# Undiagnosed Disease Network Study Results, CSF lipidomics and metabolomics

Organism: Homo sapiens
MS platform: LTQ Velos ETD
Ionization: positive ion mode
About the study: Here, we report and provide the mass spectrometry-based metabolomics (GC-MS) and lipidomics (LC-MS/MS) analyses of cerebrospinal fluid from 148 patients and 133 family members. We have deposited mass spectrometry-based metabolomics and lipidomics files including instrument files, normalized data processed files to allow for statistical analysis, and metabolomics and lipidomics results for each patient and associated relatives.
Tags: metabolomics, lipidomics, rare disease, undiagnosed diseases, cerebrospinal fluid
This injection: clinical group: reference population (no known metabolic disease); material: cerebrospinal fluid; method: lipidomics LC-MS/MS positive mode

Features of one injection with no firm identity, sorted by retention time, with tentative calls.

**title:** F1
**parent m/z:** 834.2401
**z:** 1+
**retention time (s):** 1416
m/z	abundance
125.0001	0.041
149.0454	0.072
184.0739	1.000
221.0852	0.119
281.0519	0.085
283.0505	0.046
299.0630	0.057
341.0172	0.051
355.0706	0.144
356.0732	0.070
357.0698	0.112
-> Reads as siloxane background ion. This scan alone may not settle the call.

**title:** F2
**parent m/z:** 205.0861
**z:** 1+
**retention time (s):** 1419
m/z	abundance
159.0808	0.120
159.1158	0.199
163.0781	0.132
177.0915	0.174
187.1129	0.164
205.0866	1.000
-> Composition C12H13O3+; not identified further.

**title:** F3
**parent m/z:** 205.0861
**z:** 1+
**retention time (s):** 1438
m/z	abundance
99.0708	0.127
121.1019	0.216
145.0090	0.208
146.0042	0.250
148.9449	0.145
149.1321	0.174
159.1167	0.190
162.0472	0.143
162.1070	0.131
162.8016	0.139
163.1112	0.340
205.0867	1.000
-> Composition C12H13O3+; not identified further. This scan alone may not settle the call.

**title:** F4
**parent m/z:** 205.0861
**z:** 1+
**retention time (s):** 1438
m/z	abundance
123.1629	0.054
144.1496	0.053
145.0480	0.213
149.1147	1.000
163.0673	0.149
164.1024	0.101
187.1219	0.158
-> Composition C12H13O3+; not identified further. This scan alone may not settle the call. Some main peaks are unassigned, so the spectrum may be mixed.

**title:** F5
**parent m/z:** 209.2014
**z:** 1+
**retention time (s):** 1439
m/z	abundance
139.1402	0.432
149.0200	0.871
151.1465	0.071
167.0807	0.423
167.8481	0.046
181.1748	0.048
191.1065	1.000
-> Composition C13H25N2+; not identified further. This scan alone may not settle the call. Some main peaks are unassigned, so the spectrum may be mixed.

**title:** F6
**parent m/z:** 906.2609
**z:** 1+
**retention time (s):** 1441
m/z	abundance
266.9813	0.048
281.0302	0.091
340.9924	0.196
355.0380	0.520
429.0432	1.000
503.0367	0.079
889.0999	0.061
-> Reads as siloxane background ion. This scan alone may not settle the call.

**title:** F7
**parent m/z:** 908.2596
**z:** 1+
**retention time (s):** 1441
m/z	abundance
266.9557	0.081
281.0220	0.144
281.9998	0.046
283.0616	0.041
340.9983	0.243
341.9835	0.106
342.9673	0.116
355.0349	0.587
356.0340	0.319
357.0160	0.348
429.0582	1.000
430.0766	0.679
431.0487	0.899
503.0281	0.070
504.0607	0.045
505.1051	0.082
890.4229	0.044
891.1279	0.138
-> Reads as siloxane background ion. This scan alone may not settle the call.

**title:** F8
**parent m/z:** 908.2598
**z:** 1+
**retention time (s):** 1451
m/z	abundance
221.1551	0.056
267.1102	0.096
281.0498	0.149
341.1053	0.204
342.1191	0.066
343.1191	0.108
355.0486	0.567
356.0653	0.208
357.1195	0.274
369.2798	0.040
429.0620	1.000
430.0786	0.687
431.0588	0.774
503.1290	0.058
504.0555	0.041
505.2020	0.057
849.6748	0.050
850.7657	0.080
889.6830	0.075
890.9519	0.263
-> Reads as siloxane background ion. This scan alone may not settle the call.
